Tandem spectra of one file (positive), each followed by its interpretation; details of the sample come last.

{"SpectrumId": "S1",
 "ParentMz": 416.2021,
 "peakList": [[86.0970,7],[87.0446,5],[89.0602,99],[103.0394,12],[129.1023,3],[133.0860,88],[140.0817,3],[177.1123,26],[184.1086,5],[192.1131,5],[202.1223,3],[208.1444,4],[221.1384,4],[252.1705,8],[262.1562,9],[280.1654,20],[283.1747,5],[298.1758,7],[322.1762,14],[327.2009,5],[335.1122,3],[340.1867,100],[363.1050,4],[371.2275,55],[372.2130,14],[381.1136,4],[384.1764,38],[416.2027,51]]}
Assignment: Ranked ion formulas (unconfirmed): C18H30N3O8+ (score 0.36, explains 86%). Mass differences fit CH4O to 384.1764, CO2 to 372.2130. Low-mass fragments fit 103.0394 C4H7O3+, 89.0602 C4H9O2+, 87.0446 C4H7O2+, 86.0970 C5H12N+. Commonly read as 89.0602 (polyethylene glycol unit), though other structures fit. Eluted at 201 s.

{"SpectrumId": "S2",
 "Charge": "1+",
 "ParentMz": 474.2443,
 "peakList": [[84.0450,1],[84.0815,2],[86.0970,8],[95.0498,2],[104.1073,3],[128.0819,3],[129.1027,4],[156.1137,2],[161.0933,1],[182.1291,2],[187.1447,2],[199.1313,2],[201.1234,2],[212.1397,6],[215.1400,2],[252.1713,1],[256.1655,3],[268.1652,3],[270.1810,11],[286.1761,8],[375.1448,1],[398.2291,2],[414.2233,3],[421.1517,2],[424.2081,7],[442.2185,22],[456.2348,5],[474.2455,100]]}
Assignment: Ranked ion formulas (unconfirmed): C21H36N3O9+ (score 0.81, explains 92%). If right, neutral C21H35N3O9, [M+H]+. If C21H36N3O9+: assigned ions: 456.2348 C21H34N3O8+, 442.2185 C20H32N3O8+, 424.2081 C20H30N3O7+, 414.2233 C19H32N3O7+, 398.2291 C19H32N3O6+, 286.1761 C13H24N3O4+, 270.1810 C13H24N3O3+, 256.1655 C12H22N3O3+, 252.1713 C13H22N3O2+, 215.1400 C10H19N2O3+, 212.1397 C10H18N3O2+, 201.1234 C9H17N2O3+, 187.1447 C9H19N2O2+, 182.1291 C9H16N3O+, 161.0933 C6H13N2O3+, 156.1137 C7H14N3O+, 129.1027 C6H13N2O+, 128.0819 C5H10N3O+, 104.1073 C5H14NO+, 95.0498 C6H7O+, 86.0970 C5H12N+, 84.0815 C5H10N+, 84.0450 C4H6NO+. Mass differences fit H2O to 456.2348, CH4O to 442.2185. Eluted at 208 s.

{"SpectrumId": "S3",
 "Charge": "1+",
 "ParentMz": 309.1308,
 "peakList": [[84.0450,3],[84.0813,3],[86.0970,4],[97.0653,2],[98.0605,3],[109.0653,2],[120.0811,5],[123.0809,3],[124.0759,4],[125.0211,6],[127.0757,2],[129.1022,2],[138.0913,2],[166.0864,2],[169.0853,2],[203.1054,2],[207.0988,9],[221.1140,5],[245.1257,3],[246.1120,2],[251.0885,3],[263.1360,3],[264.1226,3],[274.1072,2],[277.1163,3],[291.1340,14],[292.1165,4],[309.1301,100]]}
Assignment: Low-mass fragments fit 138.0913 C8H12NO+, 129.1022 C6H13N2O+, 127.0757 C7H11O2+, 124.0759 C7H10NO+, 120.0811 C8H10N+, 109.0653 C7H9O+, 98.0605 C5H8NO+, 97.0653 C6H9O+, 86.0970 C5H12N+, 84.0813 C5H10N+, 84.0450 C4H6NO+. Commonly read as 120.0811 (phenylalanine immonium), 86.0970 (leucine or isoleucine immonium), 84.0813 (lysine or pipecolate immonium), though other structures fit. Eluted at 209 s.

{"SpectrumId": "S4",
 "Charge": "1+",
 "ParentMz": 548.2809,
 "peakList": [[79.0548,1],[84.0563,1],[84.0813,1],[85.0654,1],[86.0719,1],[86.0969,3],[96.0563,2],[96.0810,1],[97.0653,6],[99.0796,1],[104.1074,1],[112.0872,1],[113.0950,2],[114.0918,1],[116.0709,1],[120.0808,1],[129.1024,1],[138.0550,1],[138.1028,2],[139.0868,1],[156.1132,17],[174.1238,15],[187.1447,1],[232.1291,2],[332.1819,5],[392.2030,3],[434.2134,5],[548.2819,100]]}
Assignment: Ranked ion formulas (unconfirmed): C24H42N3O11+ (score 0.49, explains 100%). Low-mass fragments fit 174.1238 C7H16N3O2+, 156.1132 C7H14N3O+, 138.1028 C7H12N3+, 114.0918 C6H12NO+, 112.0872 C5H10N3+, 97.0653 C6H9O+, 96.0563 C4H6N3+, 86.0969 C5H12N+, 84.0813 C5H10N+. Commonly read as 86.0969 (leucine or isoleucine immonium), though other structures fit. Eluted at 218 s.

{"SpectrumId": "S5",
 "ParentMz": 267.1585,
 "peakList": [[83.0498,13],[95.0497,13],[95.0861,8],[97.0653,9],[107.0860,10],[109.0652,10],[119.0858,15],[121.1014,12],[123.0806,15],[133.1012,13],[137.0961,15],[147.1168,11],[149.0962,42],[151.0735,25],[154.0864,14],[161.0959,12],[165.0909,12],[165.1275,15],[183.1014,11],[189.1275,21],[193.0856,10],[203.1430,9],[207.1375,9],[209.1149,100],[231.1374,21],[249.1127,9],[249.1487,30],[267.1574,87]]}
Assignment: Mass differences fit H2O to 249.1487, 2 H2O to 231.1374. Low-mass fragments fit 165.1275 C11H17O+, 149.0962 C10H13O+, 147.1168 C11H15+, 119.0858 C9H11+, 109.0652 C7H9O+, 107.0860 C8H11+, 97.0653 C6H9O+, 95.0861 C7H11+, 95.0497 C6H7O+, 83.0498 C5H7O+. Eluted at 241 s.

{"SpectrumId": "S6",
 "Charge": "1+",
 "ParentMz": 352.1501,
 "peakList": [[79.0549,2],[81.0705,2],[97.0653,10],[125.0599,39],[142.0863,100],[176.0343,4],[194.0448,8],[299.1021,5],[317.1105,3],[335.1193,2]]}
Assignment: Ion formula probably C16H22N3O6+. Eluted at 242 s.
Fragment ions: 194.0448: C9H8NO4+; 142.0863: C7H12NO2+; 125.0599: C7H9O2+; 97.0653: C6H9O+

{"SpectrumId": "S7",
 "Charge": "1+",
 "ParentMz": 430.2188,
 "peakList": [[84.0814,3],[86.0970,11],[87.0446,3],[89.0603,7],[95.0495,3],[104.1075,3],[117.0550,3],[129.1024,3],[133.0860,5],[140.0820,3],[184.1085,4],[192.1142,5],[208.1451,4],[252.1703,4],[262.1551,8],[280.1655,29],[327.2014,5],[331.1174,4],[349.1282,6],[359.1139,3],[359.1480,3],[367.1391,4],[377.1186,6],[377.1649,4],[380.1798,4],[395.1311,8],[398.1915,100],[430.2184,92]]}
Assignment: Low-mass fragments fit 89.0603 C4H9O2+, 86.0970 C5H12N+. Eluted at 248 s.

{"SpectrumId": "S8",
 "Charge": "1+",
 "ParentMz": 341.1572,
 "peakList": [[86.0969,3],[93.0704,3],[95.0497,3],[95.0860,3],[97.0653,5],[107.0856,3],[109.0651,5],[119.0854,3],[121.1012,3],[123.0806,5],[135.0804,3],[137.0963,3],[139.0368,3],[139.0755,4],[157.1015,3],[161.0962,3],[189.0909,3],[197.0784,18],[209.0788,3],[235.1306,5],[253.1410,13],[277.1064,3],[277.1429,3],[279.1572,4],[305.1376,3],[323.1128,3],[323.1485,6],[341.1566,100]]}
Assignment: Mass differences fit H2O to 323.1485, 2 H2O to 305.1376, CH2O2 + H2O to 277.1429. Low-mass fragments fit 157.1015 C12H13+, 119.0854 C9H11+, 109.0651 C7H9O+, 107.0856 C8H11+, 97.0653 C6H9O+, 95.0860 C7H11+, 95.0497 C6H7O+, 93.0704 C7H9+, 86.0969 C5H12N+. Commonly read as 86.0969 (leucine or isoleucine immonium), though other structures fit. Eluted at 260 s.

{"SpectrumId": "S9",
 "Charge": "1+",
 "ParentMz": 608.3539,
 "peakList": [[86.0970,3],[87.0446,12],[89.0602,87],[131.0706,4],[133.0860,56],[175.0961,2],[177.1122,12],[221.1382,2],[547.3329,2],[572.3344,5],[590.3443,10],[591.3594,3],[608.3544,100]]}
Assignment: Ranked ion formulas (unconfirmed): C31H50N3O9+ (score 0.66, explains 86%). If right, neutral C31H49N3O9, [M+H]+. If C31H50N3O9+: fragment formulas: 590.3443 C31H48N3O8+, 572.3344 C31H46N3O7+, 131.0706 C6H11O3+, 87.0446 C4H7O2+. Mass differences fit H2O to 590.3443. Eluted at 264 s.

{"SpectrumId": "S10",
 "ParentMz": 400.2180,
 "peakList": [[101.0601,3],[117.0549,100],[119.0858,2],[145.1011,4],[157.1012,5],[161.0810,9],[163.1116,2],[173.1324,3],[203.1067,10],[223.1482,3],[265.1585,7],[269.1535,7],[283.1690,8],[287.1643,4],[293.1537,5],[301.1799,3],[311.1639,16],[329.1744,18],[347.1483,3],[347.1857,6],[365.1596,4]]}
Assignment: Likely formula C16H30O10 ([M+NH4]+, ion C16H34NO10+). Likely class: Carboxylic acids and derivatives. A better scan would help confirm this. Eluted at 302 s.
Candidates for C16H30O10 [M+NH4]+, with the chance of each: COC(=O)COCCOCCOCCOCCOCCOCC(=O)OC (0.06); O=C(O)CCOCCOCCOCCOCCOCCOCCC(=O)O (0.06); other (0.88)
Fragment ions: 203.1067: C13H15O2+; 161.0810: C7H13O4+; 157.1012: C12H13+; 117.0549: C5H9O3+

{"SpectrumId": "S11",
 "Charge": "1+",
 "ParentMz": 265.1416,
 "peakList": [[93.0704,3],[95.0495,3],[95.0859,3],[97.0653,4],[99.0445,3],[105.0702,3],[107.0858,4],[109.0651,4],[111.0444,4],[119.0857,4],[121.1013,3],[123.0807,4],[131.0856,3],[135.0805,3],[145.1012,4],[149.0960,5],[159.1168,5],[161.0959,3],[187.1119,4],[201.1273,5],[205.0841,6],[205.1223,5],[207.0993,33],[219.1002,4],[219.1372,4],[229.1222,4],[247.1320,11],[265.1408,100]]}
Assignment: Likely formula C13H22O4 ([M+Na]+, ion C13H22NaO4+). Eluted at 307 s.
Fragment ions: 265.1408: C13H22NaO4+ precursor; 247.1320: C13H20NaO3+; 219.1002: C11H16NaO3+; 207.0993: C10H16NaO3+; 205.1223: C13H17O2+; 205.0841: C10H14NaO3+; 187.1119: C13H15O+; 161.0959: C11H13O+; 159.1168: C12H15+; 149.0960: C10H13O+; 131.0856: C10H11+; 119.0857: C9H11+; 111.0444: C6H7O2+; 109.0651: C7H9O+; 107.0858: C8H11+; 105.0702: C8H9+; 99.0445: C5H7O2+; 97.0653: C6H9O+; 95.0859: C7H11+; 95.0495: C6H7O+; 93.0704: C7H9+

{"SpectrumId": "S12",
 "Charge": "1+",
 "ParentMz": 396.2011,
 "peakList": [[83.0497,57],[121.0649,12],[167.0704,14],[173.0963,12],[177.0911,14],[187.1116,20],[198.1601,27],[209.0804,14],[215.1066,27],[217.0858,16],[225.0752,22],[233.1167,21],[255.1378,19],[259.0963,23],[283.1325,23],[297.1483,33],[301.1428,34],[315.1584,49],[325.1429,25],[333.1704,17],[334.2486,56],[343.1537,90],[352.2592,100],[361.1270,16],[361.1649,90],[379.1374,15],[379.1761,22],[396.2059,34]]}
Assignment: Composition C20H30NO7+; not identified further. Eluted at 341 s.
Fragment ions: 396.2059: C20H30NO7+ precursor; 379.1761: C20H27O7+; 361.1649: C20H25O6+; 343.1537: C20H23O5+; 333.1704: C19H25O5+; 297.1483: C19H21O3+; 255.1378: C17H19O2+; 217.0858: C13H13O3+; 215.1066: C14H15O2+; 209.0804: C11H13O4+; 187.1116: C13H15O+; 177.0911: C11H13O2+; 173.0963: C12H13O+; 167.0704: C9H11O3+; 121.0649: C8H9O+; 83.0497: C5H7O+

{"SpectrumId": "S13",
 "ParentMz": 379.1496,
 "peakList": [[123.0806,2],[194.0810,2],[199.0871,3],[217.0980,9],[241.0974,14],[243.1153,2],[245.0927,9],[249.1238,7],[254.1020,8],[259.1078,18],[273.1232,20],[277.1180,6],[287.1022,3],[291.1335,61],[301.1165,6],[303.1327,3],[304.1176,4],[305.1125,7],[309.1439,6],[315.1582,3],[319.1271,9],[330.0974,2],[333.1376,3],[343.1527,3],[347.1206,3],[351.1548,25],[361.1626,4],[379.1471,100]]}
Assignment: Mass differences fit CO to 351.1548, C6H10O5 to 217.0980. Eluted at 349 s.

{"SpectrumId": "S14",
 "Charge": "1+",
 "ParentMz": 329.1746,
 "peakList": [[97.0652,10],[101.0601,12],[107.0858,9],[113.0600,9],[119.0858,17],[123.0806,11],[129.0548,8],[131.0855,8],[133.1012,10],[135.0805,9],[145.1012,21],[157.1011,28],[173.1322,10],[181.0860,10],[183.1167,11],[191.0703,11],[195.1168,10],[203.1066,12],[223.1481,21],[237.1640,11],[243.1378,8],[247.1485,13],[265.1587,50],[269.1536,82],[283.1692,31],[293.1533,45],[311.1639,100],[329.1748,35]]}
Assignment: Composition C20H25O4+; not identified further. Eluted at 354 s.
Candidates for C20H24O4 [M+H]+, with the chance of each: Crocetin, CC(C=CC=C(C)C(=O)O)=CC=CC=C(C)C=CC=C(C)C(=O)O (0.14); other (0.86)
Fragment ions: 329.1748: C20H25O4+ precursor; 283.1692: C19H23O2+; 269.1536: C18H21O2+; 265.1587: C19H21O+; 247.1485: C19H19+; 243.1378: C16H19O2+; 237.1640: C18H21+; 223.1481: C17H19+; 203.1066: C13H15O2+; 195.1168: C15H15+; 191.0703: C11H11O3+; 183.1167: C14H15+; 181.0860: C10H13O3+; 173.1322: C13H17+; 157.1011: C12H13+; 131.0855: C10H11+; 129.0548: C6H9O3+; 119.0858: C9H11+; 113.0600: C6H9O2+; 107.0858: C8H11+; 101.0601: C5H9O2+; 97.0652: C6H9O+

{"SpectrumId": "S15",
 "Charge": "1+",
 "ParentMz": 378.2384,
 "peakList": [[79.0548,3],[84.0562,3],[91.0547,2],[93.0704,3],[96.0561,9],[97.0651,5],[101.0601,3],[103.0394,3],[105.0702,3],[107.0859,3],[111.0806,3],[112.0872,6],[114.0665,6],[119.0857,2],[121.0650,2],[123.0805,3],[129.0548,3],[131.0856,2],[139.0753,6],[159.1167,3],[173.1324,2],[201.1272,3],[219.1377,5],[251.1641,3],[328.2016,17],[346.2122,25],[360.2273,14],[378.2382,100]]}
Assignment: Ion formula probably C20H32N3O4+. Eluted at 358 s.
Fragment ions: 378.2382: C20H32N3O4+ precursor; 251.1641: C15H23O3+; 219.1377: C14H19O2+; 201.1272: C14H17O+; 173.1324: C13H17+; 159.1167: C12H15+; 139.0753: C8H11O2+; 131.0856: C10H11+; 129.0548: C6H9O3+; 121.0650: C8H9O+; 119.0857: C9H11+; 114.0665: C4H8N3O+; 112.0872: C5H10N3+; 111.0806: C7H11O+; 107.0859: C8H11+; 105.0702: C8H9+; 103.0394: C4H7O3+; 101.0601: C5H9O2+; 97.0651: C6H9O+; 96.0561: C4H6N3+; 93.0704: C7H9+; 91.0547: C7H7+; 84.0562: C3H6N3+; 79.0548: C6H7+

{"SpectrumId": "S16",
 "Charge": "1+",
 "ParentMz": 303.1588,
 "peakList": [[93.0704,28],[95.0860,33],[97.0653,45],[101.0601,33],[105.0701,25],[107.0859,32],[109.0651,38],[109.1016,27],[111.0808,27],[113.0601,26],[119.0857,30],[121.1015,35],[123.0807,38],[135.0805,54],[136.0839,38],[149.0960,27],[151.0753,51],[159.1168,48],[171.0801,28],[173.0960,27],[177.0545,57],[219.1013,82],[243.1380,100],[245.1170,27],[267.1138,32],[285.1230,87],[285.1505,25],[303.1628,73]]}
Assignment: Mass differences fit C2H4O2 to 243.1380. Low-mass fragments fit 159.1168 C12H15+, 149.0960 C10H13O+, 119.0857 C9H11+, 113.0601 C6H9O2+, 111.0808 C7H11O+, 109.1016 C8H13+, 109.0651 C7H9O+, 107.0859 C8H11+, 105.0701 C8H9+, 101.0601 C5H9O2+, 97.0653 C6H9O+, 95.0860 C7H11+, 93.0704 C7H9+. Eluted at 359 s.

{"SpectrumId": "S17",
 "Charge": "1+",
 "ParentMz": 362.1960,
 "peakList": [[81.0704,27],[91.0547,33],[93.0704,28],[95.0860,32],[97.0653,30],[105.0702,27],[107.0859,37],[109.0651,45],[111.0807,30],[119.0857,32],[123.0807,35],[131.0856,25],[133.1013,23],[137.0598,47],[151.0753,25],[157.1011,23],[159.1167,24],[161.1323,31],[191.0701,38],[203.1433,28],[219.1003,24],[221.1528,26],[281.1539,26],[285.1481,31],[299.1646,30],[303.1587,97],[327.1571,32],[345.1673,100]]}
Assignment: Composition C20H28NO5+; not identified further. Eluted at 359 s.
Fragment ions: 299.1646: C19H23O3+; 281.1539: C19H21O2+; 203.1433: C14H19O+; 191.0701: C11H11O3+; 161.1323: C12H17+; 159.1167: C12H15+; 157.1011: C12H13+; 151.0753: C9H11O2+; 137.0598: C8H9O2+; 131.0856: C10H11+; 119.0857: C9H11+; 111.0807: C7H11O+; 109.0651: C7H9O+; 107.0859: C8H11+; 105.0702: C8H9+; 97.0653: C6H9O+; 95.0860: C7H11+; 93.0704: C7H9+; 91.0547: C7H7+; 81.0704: C6H9+

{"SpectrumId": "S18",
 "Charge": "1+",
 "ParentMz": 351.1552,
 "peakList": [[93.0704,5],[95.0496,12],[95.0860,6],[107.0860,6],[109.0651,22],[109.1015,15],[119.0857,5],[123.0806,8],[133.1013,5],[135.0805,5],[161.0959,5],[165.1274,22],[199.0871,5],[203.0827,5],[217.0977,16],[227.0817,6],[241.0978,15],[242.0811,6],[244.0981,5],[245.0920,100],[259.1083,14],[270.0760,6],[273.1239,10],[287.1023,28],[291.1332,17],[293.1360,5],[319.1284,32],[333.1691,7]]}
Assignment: Composition C17H23N2O6+; not identified further. A better scan would help confirm this. Eluted at 362 s.
Fragment ions: 273.1239: C15H17N2O3+; 270.0760: C15H12NO4+; 259.1083: C14H15N2O3+; 245.0920: C13H13N2O3+; 244.0981: C14H14NO3+; 242.0811: C14H12NO3+; 241.0978: C14H13N2O2+; 217.0977: C12H13N2O2+; 203.0827: C11H11N2O2+; 199.0871: C12H11N2O+; 165.1274: C11H17O+; 161.0959: C11H13O+; 119.0857: C9H11+; 109.1015: C8H13+; 109.0651: C7H9O+; 107.0860: C8H11+; 95.0860: C7H11+; 95.0496: C6H7O+; 93.0704: C7H9+

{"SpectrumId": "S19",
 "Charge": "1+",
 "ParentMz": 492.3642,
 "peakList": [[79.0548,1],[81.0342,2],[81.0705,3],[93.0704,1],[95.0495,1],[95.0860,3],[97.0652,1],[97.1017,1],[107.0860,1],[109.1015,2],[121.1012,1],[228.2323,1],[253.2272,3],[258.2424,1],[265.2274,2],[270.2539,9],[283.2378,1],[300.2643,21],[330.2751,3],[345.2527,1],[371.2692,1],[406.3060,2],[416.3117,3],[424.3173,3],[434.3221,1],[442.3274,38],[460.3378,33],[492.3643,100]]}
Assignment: Ranked ion formulas (unconfirmed): C24H50N3O7+ (score 0.08, explains 90%). Low-mass fragments fit 109.1015 C8H13+, 95.0860 C7H11+, 81.0705 C6H9+. Eluted at 381 s.

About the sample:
Source given for the study: environmental samples
MS platform: Q Exactive
Sample metadata: extract: PPL solid-phase extraction; material: seawater dissolved organic matter
Dataset: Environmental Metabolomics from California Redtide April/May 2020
Tags: DOM, Environmental Metabolomics, Red Tide, Bloom
